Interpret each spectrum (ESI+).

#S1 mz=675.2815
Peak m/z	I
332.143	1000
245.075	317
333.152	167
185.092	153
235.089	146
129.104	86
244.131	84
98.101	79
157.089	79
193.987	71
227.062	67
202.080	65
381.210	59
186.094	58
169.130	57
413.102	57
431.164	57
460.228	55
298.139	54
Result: Likely formula C27H42N6O14 ([M+H]+, ion C27H43N6O14+). A better scan would help confirm this. RT 1.7 min.
Annotated peaks: 129.104 C6H13N2O+ | 185.092 C8H13N2O3+

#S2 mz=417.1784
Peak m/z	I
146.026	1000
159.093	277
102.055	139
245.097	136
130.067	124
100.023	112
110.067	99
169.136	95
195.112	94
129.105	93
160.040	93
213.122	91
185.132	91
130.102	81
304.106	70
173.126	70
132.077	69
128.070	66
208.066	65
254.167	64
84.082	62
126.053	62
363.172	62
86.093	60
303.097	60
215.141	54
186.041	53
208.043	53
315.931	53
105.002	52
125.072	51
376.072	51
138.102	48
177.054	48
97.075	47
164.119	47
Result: Low-mass fragments fit 102.055 C4H8NO2+, 84.082 C5H10N+. Formula: undetermined. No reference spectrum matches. RT 2.4 min.

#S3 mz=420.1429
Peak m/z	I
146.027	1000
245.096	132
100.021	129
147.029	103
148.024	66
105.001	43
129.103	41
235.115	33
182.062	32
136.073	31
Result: Likely formula C16H25N3O8S ([M+H]+, ion C16H26N3O8S+). RT 2.4 min.
Annotated peaks: 100.021 C4H6NS+ | 105.001 C3H5O2S+ | 129.103 C6H13N2O+ | 146.027 C5H8NO2S+ | 148.024 C4H6NO5+

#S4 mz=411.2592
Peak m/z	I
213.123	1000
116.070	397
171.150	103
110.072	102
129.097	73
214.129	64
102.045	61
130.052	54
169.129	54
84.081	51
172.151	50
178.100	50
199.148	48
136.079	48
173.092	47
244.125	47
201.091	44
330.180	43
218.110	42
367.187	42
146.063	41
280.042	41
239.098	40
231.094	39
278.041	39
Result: [M+H]+ of C20H34N4O5; probably CC(C)C(N)C(=O)NC(C(=O)N1CCCC1C(=O)N1CCCC1C(=O)O)C(C)C or a near isomer. Likely class: Polypeptides. RT 2.1 min.
Annotated peaks: 84.081 C5H10N+ | 110.072 C5H8N3+ | 116.070 C5H10NO2+ | 171.150 C9H19N2O+ | 173.092 C7H13N2O3+ | 199.148 C15H19+ | 201.091 C13H13O2+ | 213.123 C10H17N2O3+ | 330.180 C18H24N3O3+
Chance of each structure for C20H34N4O5 [M+H]+: CC(C)C(N)C(=O)NC(C(=O)N1CCCC1C(=O)N1CCCC1C(=O)O)C(C)C, p=0.74 | none of these, p=0.26

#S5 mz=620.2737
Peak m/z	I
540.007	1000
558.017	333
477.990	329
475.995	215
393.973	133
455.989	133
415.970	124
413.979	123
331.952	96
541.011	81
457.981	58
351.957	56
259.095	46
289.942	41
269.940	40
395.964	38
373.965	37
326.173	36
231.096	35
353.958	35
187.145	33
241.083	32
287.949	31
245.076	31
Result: Ion formula probably C25H42N5O13+. A better scan would help confirm this. Some main peaks are unassigned, so the spectrum may be mixed. RT 0.8 min.

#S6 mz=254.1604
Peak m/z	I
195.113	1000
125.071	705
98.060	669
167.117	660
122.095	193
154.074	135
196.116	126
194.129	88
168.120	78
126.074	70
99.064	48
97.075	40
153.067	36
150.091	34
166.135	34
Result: [M+H]+ of C11H19N5O2; a weak lead is Verpacamide A, NC(N)=NCCCC1NC(=O)C2CCCN2C1=O or something close to it. Likely class: Carboxylic acids and derivatives. RT 0.4 min.
Annotated peaks: 98.060 C5H8NO+ | 122.095 C8H12N+ | 125.071 C6H9N2O+ | 167.117 C9H15N2O+ | 194.129 C10H16N3O+ | 195.113 C10H15N2O2+
Chance of each structure for C11H19N5O2 [M+H]+: Verpacamide A, NC(N)=NCCCC1NC(=O)C2CCCN2C1=O, p=0.67 | none of these, p=0.33

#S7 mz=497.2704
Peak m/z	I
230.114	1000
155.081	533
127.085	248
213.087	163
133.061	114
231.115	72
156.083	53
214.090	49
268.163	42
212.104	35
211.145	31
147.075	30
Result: [M+H]+ of C22H36N6O7; a weak lead is CCC(C)C(NC(=O)C1CCCN1C(=O)CN)C(=O)N1CCCC1C(=O)NC(CC(N)=O)C(=O)O or something close to it. Likely class: Polypeptides. RT 2.3 min.
Annotated peaks: 133.061 C4H9N2O3+ | 155.081 C7H11N2O2+ | 230.114 C9H16N3O4+
Chance of each structure for C22H36N6O7 [M+H]+: CCC(C)C(NC(=O)C1CCCN1C(=O)CN)C(=O)N1CCCC1C(=O)NC(CC(N)=O)C(=O)O, p=0.30 | CC(C)CC(NC(=O)C1CCCN1C(=O)CN)C(=O)N1CCCC1C(=O)NC(CC(N)=O)C(=O)O (in silico), p=0.10 | none of these, p=0.60

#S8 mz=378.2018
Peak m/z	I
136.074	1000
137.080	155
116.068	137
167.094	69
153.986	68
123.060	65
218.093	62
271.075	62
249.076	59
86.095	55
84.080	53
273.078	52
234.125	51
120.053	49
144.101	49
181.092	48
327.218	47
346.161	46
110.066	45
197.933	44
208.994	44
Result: Likely formula C19H27N3O5 ([M+H]+, ion C19H28N3O5+). A better scan would help confirm this. RT 1.9 min.
Annotated peaks: 84.080 C5H10N+ | 86.095 C5H12N+ | 136.074 C8H10NO+ | 144.101 C7H14NO2+ | 218.093 C11H12N3O2+ | 249.076 C13H13O5+
Chance of each structure for C19H27N3O5 [M+H]+: Tyr-Val-Pro, CC(C)C(NC(=O)C(N)Cc1ccc(O)cc1)C(=O)N1CCCC1C(=O)O, p=0.27 | Val-Tyr-Pro, CC(C)C(N)C(=O)NC(Cc1ccc(O)cc1)C(=O)N1CCCC1C(=O)O, p=0.17 | none of these, p=0.56

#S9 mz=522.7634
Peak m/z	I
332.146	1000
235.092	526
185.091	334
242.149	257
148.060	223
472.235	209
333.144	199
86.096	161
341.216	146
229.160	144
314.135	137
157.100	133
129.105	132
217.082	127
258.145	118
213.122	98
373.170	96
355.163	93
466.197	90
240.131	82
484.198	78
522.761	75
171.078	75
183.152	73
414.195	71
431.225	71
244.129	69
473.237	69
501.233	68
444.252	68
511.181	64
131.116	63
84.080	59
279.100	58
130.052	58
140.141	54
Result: Low-mass fragments fit 86.096 C5H12N+, 84.080 C5H10N+. Commonly read as 86.096 (leucine or isoleucine immonium), though other structures fit. Formula: undetermined. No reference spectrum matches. RT 2.4 min.

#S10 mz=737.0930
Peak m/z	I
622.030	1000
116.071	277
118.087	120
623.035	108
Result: Low-mass fragments fit 118.087 C5H12NO2+, 116.071 C5H10NO2+. Formula: undetermined. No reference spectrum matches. RT 0.3 min.

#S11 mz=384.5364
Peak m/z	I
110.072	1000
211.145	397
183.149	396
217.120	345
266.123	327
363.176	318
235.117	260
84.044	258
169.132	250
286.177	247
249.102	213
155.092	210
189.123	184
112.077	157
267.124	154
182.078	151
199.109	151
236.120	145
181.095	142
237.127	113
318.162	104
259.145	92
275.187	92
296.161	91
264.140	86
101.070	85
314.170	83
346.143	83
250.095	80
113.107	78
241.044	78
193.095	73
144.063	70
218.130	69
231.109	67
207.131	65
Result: Low-mass fragments fit 113.107 C6H13N2+, 101.070 C4H9N2O+. Formula: undetermined. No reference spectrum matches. RT 2.3 min.

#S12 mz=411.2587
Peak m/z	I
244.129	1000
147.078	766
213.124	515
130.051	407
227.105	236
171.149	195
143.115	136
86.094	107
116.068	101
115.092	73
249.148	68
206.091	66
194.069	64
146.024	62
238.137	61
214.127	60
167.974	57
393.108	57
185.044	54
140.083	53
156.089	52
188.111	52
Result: Likely formula C20H34N4O5 ([M+H]+, ion C20H35N4O5+). RT 1.5 min.
Annotated peaks: 130.051 C5H8NO3+ | 140.083 C6H10N3O+ | 147.078 C5H11N2O3+ | 171.149 C9H19N2O+ | 194.069 C12H8N3+ | 206.091 C10H12N3O2+ | 213.124 C10H17N2O3+ | 227.105 C10H15N2O4+ | 244.129 C10H18N3O4+ | 249.148 C15H21O3+
Chance of each structure for C20H34N4O5 [M+H]+: CC(C)C(N)C(=O)NC(C(=O)N1CCCC1C(=O)N1CCCC1C(=O)O)C(C)C, p=0.16 | none of these, p=0.84

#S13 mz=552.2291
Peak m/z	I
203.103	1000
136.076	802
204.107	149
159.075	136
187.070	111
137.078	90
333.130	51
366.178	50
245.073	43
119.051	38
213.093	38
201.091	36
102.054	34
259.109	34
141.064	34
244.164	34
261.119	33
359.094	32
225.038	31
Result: [M+H]+ of C24H33N5O10; a weak lead is CC(NC(=O)C(N)CC(=O)O)C(=O)NC(Cc1ccc(O)cc1)C(=O)N1CCCC1C(=O)NC(CO)C(=O)O or something close to it. Likely class: Polypeptides. RT 1.4 min.
Annotated peaks: 136.076 C8H10NO+ | 159.075 C6H11N2O3+ | 203.103 C8H15N2O4+
Chance of each structure for C24H33N5O10 [M+H]+: CC(NC(=O)C(N)CC(=O)O)C(=O)NC(Cc1ccc(O)cc1)C(=O)N1CCCC1C(=O)NC(CO)C(=O)O, p=0.53 | none of these, p=0.47

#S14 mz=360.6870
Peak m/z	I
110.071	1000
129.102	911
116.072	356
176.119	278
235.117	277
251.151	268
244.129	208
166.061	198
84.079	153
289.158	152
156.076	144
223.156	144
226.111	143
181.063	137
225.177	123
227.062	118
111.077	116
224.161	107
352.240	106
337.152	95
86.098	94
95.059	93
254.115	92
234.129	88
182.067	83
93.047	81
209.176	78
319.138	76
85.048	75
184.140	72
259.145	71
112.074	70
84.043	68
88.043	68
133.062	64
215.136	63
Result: Low-mass fragments fit 116.072 C5H10NO2+, 86.098 C5H12N+. Formula: undetermined. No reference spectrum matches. RT 2.2 min.

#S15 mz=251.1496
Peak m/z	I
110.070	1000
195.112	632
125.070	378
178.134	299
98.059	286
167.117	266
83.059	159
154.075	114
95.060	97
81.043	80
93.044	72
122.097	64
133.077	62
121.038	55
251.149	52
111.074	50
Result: Likely formula C12H18N4O2 ([M+H]+, ion C12H19N4O2+). RT 0.4 min.
Annotated peaks: 83.059 C4H7N2+ | 93.044 C5H5N2+ | 95.060 C5H7N2+ | 110.070 C5H8N3+ | 121.038 C6H5N2O+ | 122.097 C8H12N+ | 125.070 C6H9N2O+ | 133.077 C8H9N2+ | 167.117 C9H15N2O+ | 178.134 C10H16N3+ | 195.112 C10H15N2O2+ | 251.149 precursor
Chance of each structure for C12H18N4O2 [M+H]+: Cyclo(histidyl-leucyl), CC(C)CC1NC(=O)C(Cc2cnc[nH]2)NC1=O, p=0.44 | none of these, p=0.56

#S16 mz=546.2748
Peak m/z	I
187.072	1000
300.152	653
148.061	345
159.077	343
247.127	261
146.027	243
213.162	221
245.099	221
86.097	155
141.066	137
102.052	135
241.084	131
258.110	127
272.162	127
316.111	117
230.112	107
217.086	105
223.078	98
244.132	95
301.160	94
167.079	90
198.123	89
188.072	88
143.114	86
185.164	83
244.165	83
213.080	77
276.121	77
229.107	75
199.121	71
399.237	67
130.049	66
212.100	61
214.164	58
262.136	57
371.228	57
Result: Likely formula C23H39N5O10 ([M+H]+, ion C23H40N5O10+). A better scan would help confirm this. RT 2.3 min.
Annotated peaks: 86.097 C5H12N+ | 130.049 C5H8NO3+ | 141.066 C6H9N2O2+ | 159.077 C6H11N2O3+ | 185.164 C10H21N2O+ | 187.072 C7H11N2O4+ | 188.072 C11H10NO2+ | 198.123 C9H16N3O2+ | 217.086 C13H13O3+ | 244.165 C11H22N3O3+ | 247.127 C10H19N2O5+ | 262.136 C17H16N3+ | 301.160 C10H25N2O8+

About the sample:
Instrument: maXis
This injection: setting: bioreactor; time: 24 h; treatment: Phenalanocholic acid
Project: Bile Acid Bioreactor Samples
Keywords: Bile Acids
